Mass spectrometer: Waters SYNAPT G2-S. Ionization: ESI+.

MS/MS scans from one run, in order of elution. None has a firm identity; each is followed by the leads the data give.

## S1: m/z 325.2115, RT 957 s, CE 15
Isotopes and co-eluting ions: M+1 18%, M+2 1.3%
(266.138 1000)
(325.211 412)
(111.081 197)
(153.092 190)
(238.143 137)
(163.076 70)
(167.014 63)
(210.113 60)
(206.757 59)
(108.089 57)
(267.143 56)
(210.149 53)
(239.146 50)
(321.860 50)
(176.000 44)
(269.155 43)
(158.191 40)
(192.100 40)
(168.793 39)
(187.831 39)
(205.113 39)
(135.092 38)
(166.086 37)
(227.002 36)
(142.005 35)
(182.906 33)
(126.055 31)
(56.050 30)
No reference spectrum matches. Formula candidates: C17H29N2O4+ 0.58. The first would be C17H28N2O4 as [M+H]+. If C17H29N2O4+: assigned ions: 266.138 C14H20NO4+, 238.143 C13H20NO3+, 210.149 C12H20NO2+, 210.113 C11H16NO3+, 163.076 C10H11O2+, 158.191 C10H24N+, 153.092 C9H13O2+, 111.081 C7H11O+. Losses from the precursor: C3H9N to 266.138.

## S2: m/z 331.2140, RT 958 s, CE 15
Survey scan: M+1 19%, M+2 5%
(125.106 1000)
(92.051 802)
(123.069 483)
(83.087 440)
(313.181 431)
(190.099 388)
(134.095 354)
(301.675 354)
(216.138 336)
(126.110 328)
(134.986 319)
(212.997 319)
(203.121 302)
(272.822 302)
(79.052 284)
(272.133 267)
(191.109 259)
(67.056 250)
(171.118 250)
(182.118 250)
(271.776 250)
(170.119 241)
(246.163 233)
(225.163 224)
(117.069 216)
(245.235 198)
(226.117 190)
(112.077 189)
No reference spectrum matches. Formula candidates: C15H31N4O2S+ 0.12. Small ions: 83.087 C6H11+, 67.056 C5H7+.

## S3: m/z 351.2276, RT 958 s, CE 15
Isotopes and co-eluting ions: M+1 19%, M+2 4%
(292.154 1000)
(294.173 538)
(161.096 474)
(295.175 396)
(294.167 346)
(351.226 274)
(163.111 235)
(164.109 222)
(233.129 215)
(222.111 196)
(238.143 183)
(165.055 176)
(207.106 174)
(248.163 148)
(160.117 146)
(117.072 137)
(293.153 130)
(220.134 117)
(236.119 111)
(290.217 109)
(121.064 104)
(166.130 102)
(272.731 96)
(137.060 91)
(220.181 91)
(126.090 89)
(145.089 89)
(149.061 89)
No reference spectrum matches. Formula candidates: C19H31N2O4+ 0.38. Losses from the precursor: C3H9N to 292.154.

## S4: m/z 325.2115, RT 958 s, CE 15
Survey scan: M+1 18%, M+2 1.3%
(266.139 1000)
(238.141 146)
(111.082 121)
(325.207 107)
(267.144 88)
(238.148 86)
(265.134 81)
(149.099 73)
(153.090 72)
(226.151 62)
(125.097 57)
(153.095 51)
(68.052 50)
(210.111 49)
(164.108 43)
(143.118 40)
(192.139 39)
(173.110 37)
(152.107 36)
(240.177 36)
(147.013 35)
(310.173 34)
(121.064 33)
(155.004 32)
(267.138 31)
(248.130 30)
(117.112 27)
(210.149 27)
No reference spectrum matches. Formula candidates: C17H29N2O4+ 0.50. Losses from the precursor: C3H9N to 266.139. Small ions: 111.082 C7H11O+.

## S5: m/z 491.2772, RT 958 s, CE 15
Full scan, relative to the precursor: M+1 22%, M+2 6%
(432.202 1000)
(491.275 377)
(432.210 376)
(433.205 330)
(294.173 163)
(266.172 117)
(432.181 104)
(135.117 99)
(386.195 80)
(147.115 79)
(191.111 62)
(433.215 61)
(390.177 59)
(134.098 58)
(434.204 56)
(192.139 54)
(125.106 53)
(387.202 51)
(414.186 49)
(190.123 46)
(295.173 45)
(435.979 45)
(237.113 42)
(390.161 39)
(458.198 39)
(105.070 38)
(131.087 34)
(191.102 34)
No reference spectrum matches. No confident formula. Losses from the precursor: C3H9N to 432.202. Small ions: 135.117 C10H15+.

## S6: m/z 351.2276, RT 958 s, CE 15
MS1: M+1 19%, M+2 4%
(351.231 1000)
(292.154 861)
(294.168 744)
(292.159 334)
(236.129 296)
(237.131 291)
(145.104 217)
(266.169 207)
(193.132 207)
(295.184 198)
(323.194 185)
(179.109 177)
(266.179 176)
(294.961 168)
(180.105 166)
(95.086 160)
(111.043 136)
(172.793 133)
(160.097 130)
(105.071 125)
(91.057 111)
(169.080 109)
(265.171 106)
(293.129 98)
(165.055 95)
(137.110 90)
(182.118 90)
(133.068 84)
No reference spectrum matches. No confident formula. Losses from the precursor: C2H4 to 323.194, C3H9N to 292.154. Small ions: 95.086 C7H11+.

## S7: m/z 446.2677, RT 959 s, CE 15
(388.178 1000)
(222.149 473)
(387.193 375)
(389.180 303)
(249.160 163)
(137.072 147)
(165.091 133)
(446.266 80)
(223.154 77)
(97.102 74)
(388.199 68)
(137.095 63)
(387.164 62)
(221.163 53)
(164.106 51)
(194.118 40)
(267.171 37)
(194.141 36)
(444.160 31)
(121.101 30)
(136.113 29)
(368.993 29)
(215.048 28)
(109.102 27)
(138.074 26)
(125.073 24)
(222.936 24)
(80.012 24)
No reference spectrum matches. No confident formula. Losses from the precursor: C3H9N to 387.193. Small ions: 97.102 C7H13+.

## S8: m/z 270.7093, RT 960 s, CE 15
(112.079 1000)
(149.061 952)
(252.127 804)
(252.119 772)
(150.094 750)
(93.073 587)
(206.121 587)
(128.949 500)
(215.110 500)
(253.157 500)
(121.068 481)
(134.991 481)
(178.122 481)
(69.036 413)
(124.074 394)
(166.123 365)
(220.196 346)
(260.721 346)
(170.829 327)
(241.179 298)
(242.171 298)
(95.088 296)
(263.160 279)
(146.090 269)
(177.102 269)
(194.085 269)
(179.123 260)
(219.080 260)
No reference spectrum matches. No confident formula.

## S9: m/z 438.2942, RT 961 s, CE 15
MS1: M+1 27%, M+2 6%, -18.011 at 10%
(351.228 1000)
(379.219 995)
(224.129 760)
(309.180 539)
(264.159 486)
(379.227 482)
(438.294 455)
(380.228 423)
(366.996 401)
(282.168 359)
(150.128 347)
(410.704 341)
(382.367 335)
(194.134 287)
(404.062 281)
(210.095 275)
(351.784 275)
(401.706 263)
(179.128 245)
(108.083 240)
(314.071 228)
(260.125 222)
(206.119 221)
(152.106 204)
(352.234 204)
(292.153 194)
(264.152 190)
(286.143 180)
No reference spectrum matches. No confident formula. Losses from the precursor: C3H9N to 379.219. Small ions: 150.128 C10H16N+.

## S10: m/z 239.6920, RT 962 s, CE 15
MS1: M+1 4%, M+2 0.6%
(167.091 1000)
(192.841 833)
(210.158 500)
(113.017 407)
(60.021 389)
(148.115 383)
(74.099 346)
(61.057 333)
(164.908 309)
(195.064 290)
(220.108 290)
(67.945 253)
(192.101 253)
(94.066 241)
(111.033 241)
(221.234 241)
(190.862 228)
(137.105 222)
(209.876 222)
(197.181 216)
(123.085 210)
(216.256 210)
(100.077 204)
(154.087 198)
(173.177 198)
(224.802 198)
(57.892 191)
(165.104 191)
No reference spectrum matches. No confident formula.

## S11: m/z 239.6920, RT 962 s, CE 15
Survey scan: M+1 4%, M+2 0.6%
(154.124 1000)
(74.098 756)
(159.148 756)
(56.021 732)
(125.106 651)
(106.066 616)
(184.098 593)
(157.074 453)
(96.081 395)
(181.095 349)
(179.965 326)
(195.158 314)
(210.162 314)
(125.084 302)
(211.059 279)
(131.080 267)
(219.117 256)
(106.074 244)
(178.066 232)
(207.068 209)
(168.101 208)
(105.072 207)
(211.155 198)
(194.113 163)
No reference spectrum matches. No confident formula.

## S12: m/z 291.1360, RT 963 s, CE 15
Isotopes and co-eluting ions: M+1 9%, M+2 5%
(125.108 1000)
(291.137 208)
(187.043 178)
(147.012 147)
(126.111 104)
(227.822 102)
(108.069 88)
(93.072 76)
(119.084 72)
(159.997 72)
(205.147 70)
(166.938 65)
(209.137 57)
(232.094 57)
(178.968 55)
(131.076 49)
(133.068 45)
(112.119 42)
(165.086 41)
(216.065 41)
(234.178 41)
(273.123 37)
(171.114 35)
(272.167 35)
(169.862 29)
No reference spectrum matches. Formula candidates: C12H23N2O4S+ 0.32. Small ions: 125.108 C7H13N2+.

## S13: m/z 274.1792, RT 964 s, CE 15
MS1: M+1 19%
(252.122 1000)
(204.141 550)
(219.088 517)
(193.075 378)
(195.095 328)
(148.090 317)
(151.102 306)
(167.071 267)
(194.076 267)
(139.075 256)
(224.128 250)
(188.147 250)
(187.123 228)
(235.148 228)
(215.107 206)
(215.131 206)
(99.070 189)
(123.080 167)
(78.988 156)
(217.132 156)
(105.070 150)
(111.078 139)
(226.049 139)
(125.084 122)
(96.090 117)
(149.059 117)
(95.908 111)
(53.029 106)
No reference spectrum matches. No confident formula. Losses from the precursor: C3H9N to 215.107.

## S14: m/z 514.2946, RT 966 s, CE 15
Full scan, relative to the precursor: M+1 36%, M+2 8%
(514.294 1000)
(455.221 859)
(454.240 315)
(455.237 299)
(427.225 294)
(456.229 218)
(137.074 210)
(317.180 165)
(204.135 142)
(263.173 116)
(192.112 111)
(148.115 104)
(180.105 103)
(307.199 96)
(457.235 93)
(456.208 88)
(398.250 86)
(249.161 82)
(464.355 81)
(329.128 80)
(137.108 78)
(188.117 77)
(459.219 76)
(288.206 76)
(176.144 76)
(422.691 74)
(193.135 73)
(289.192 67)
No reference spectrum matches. No confident formula. Losses from the precursor: C3H9N to 455.221. Small ions: 137.108 C8H13N2+.

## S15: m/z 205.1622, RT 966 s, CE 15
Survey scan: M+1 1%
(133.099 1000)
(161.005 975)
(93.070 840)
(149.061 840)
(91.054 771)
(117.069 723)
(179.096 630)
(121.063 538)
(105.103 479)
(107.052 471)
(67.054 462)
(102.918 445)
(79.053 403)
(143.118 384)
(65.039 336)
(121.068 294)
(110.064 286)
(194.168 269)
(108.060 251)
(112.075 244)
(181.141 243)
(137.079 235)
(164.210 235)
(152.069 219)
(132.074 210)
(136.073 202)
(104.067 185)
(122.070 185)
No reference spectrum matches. No confident formula.

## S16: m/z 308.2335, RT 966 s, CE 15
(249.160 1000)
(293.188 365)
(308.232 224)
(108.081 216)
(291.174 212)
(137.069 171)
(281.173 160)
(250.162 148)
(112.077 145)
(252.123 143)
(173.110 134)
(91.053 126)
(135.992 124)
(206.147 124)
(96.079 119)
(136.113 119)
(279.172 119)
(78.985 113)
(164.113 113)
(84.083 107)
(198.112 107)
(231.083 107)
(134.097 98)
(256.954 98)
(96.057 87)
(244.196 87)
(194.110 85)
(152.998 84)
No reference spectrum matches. No confident formula. Losses from the precursor: C3H9N to 249.160. Small ions: 136.113 C9H14N+, 112.077 C6H10NO+, 108.081 C7H10N+. The spectrum may be mixed.

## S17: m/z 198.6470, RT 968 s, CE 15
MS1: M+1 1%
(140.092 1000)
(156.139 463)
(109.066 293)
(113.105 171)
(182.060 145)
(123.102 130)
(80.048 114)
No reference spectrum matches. No confident formula.

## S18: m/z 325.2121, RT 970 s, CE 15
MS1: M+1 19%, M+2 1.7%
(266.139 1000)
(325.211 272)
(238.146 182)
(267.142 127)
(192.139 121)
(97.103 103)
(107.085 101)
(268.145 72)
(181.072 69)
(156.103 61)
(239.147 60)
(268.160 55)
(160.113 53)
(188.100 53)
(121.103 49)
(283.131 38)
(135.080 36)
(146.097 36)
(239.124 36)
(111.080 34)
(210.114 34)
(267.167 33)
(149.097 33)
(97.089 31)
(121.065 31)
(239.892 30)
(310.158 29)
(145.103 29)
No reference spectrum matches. Formula candidates: C17H29N2O4+ 0.22. Losses from the precursor: C3H9N to 266.139.

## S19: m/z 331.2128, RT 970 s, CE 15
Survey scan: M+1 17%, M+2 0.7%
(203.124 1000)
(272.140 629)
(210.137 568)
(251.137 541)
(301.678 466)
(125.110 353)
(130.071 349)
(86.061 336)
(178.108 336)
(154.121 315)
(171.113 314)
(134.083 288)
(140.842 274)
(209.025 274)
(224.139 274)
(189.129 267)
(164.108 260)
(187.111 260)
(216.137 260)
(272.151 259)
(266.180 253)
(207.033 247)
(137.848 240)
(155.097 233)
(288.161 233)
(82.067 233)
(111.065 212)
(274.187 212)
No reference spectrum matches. No confident formula. Losses from the precursor: C3H9N to 272.140. Small ions: 86.061 C4H8NO+.
